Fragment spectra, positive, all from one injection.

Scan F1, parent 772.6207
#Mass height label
97.1020 10.7 C7H13+
99.1176 2.4
111.1178 6.1 C8H15+
113.1334 2.2
117.0919 12.3 C6H13O2+
125.1335 2.8
127.1487 1.3
131.0710 5.1 C6H11O3+
133.0869 100.0 C6H13O3+
135.1024 2.1
175.0976 2.5
177.1134 29.9 C8H17O4+
183.2114 1.2
184.0747 18.7 C9H12O4+•
221.1396 2.2
Annotation: [M+NH4]+ of C40H82O12; a weak lead is CCCCCCCCCCCCCCCCCCOCCOCCOCCOCCOCCOCCOCCOCCOCCOCCOCCO or something close to it. Estimated probability 0.52. RT = 2800 s.
Ranked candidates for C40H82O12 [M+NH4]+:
  CCCCCCCCCCCCCCCCCCOCCOCCOCCOCCOCCOCCOCCOCCOCCOCCOCCO 45%
  other 55%

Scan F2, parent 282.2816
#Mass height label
95.0863 8.9 C7H11+
97.0657 3.9 C6H9O+
97.1020 15.3 C7H13+
100.0765 7.0 C5H10NO+
107.0865 2.6 C8H11+
109.1020 7.4 C8H13+
111.0814 5.4 C7H11O+
111.1177 9.8 C8H15+
114.0923 11.7 C6H12NO+
121.1021 7.0 C9H13+
123.1178 4.7 C9H15+
125.0971 5.2 C8H13O+
125.1334 3.8 C9H17+
128.1080 9.2 C7H14NO+
135.1178 9.5 C10H15+
137.1335 2.9 C10H17+
139.1128 4.6 C9H15O+
142.1237 7.5 C8H16NO+
149.1336 9.0 C11H17+
151.1491 2.7 C11H19+
153.1284 3.4 C10H17O+
156.1395 5.3 C9H18NO+
163.1495 5.9
165.1650 2.3 C12H21+
167.1444 2.4 C11H19O+
170.1552 4.3 C10H20NO+
177.1651 4.3
181.1600 2.3 C12H21O+
184.1709 3.8 C11H22NO+ (loss of C7H14)
191.1810 3.6
198.1868 3.7 C12H24NO+ (loss of C6H12)
212.2028 2.8 C13H26NO+ (loss of C5H10)
226.2182 3.1 C14H28NO+ (loss of C4H8)
247.2439 30.9 C18H31+ (loss of H2O + NH3)
265.2547 29.9 C18H33O+ (loss of NH3)
282.2812 100.0 C18H36NO+ (precursor)
Annotation: A weak lead: FA 18:1 amide, C18H35NO, [M+H]+. Estimated probability 0.53. RT = 2715 s

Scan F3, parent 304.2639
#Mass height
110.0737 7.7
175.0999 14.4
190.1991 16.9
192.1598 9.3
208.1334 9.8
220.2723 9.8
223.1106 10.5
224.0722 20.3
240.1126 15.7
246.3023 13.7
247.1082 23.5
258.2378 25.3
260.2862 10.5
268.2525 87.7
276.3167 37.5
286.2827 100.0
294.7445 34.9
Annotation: Best ion formula, uncertain: C18H35NNaO+. Another ion of the same compound would help confirm this. RT = 2741 s

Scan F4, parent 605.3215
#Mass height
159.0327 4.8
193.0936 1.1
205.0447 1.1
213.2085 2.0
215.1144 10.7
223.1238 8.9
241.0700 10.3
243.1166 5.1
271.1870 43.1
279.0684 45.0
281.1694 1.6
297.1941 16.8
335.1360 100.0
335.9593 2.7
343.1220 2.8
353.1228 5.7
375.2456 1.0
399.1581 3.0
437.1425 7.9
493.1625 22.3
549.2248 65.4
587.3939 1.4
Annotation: The ion is C33H51O6P2+. A better scan would help confirm this. Much of the strong signal is not assigned to this ion. RT = 2738 s

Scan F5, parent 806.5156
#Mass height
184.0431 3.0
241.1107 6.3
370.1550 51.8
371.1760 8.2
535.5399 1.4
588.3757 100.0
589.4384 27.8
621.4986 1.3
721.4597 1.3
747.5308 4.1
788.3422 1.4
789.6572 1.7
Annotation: Best ion formula, uncertain: C48H69N3NaO6+. A better scan would help confirm this. RT = 2725 s

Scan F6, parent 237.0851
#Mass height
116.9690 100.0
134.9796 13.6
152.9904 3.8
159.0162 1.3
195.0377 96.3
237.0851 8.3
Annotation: Reads as calcium adduct ion (CaC8H21O3S+). Estimated probability 0.93. RT = 2783 s

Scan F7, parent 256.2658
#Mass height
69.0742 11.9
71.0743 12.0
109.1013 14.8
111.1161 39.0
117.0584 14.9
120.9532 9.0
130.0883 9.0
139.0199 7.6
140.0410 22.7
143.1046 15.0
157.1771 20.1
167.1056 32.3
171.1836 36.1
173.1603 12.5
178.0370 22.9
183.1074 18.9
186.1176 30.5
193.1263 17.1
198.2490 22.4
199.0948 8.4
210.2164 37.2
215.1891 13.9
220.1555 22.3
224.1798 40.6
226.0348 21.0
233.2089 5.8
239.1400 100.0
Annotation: Best ion formula, uncertain: C16H34NO+. RT = 2773 s

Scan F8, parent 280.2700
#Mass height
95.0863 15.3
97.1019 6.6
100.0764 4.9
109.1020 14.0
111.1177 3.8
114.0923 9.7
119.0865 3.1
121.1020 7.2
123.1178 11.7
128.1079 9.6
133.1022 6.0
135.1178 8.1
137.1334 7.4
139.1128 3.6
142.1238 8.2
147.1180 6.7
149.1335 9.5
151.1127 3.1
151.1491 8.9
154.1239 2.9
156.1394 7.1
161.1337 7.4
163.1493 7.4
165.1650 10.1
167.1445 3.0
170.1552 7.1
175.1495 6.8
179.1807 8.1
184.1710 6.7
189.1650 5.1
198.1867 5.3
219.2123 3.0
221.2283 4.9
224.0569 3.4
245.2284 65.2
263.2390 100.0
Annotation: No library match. No formula scored well. RT = 2730 s

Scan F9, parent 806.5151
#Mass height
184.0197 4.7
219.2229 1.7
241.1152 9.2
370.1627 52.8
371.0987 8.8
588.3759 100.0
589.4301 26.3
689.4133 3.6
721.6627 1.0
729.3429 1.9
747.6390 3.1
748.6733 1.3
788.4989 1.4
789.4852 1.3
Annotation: Best ion formula, uncertain: C48H69N3NaO6+. A better scan would help confirm this. RT = 2812 s

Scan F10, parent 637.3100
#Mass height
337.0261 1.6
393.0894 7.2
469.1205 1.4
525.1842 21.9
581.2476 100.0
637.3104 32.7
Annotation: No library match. Ranked ion formulas (unconfirmed): C33H49O10S+ (100% of fragment height). Top candidate: [M+H]+ of C33H48O10S. Assuming C33H49O10S+: fragments: 581.2476 C29H41O10S+, 525.1842 C25H33O10S+, 393.0894 C15H21O10S+. Mass differences fit C4H8 to 581.2476. RT = 2735 s

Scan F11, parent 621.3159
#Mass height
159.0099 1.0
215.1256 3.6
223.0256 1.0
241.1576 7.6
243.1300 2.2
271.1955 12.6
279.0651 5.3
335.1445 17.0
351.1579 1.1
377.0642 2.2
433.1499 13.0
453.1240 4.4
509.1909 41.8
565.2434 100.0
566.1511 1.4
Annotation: The ion is C33H51O7P2+. A better scan would help confirm this. RT = 2714 s

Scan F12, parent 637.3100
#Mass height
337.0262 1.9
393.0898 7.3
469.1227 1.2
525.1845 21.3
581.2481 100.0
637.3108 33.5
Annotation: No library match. Ranked ion formulas (unconfirmed): C29H49O15+ (93% of fragment height). Mass differences fit C4H8 to 581.2481. RT = 2798 s

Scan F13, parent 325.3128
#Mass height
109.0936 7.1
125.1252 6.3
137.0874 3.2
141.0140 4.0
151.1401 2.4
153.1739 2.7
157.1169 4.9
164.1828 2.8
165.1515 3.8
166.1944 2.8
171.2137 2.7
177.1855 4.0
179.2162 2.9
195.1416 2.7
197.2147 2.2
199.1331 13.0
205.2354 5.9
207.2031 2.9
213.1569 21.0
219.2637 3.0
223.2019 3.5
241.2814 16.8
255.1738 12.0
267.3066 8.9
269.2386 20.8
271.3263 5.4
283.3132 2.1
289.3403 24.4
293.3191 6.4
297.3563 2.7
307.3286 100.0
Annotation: The ion is C21H41O2+. A better scan would help confirm this. Much of the strong signal is not assigned to this ion. RT = 2749 s

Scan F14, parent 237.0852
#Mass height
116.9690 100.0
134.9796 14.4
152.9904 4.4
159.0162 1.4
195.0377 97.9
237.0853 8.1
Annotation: Reads as calcium adduct ion (CaC8H21O3S+). Estimated probability 0.93. RT = 2720 s

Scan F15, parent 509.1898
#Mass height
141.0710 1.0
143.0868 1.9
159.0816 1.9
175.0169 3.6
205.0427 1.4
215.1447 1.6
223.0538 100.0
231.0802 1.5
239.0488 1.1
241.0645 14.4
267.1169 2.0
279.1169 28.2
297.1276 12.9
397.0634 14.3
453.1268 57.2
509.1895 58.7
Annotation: Reads as metal adduct ion. Estimated probability 0.66. RT = 2761 s

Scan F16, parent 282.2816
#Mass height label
95.0863 8.4 C7H11+
97.0656 4.0 C6H9O+
97.1020 13.7 C7H13+
100.0766 7.1 C5H10NO+
107.0864 2.8 C8H11+
109.1021 7.4 C8H13+
111.0814 5.3 C7H11O+
111.1178 10.2 C8H15+
114.0923 10.7 C6H12NO+
121.1021 6.9 C9H13+
123.1178 4.5 C9H15+
125.0971 4.6 C8H13O+
125.1335 3.5 C9H17+
128.1080 8.7 C7H14NO+
135.1178 10.6 C10H15+
137.1336 3.1 C10H17+
139.1128 4.7 C9H15O+
142.1237 6.8 C8H16NO+
149.1336 9.0 C11H17+
151.1493 2.9 C11H19+
153.1286 3.9 C10H17O+
156.1395 5.3 C9H18NO+
163.1494 6.2
165.1650 2.5 C12H21+
167.1443 2.3 C11H19O+
170.1552 4.2 C10H20NO+
177.1651 4.3
184.1710 4.1 C11H22NO+ (loss of C7H14)
191.1811 3.5
195.1756 1.8 C13H23O+ (loss of C5H13N)
198.1866 2.9 C12H24NO+ (loss of C6H12)
212.2024 3.3 C13H26NO+ (loss of C5H10)
226.2186 3.2 C14H28NO+ (loss of C4H8)
247.2440 31.5 C18H31+ (loss of H2O + NH3)
265.2548 29.3 C18H33O+ (loss of NH3)
282.2813 100.0 C18H36NO+ (precursor)
Annotation: A weak lead: FA 18:1 amide, C18H35NO, [M+H]+. Estimated probability 0.53. RT = 2777 s

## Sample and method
Species: Mus musculus
Acquired on: LTQ Orbitrap Velos
Preparation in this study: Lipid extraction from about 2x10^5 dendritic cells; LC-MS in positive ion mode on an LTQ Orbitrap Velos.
Treatment: West Nile virus wild type (WNV-NY)
Method: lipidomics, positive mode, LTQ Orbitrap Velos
Time: 8 h
Material: dendritic cells
Data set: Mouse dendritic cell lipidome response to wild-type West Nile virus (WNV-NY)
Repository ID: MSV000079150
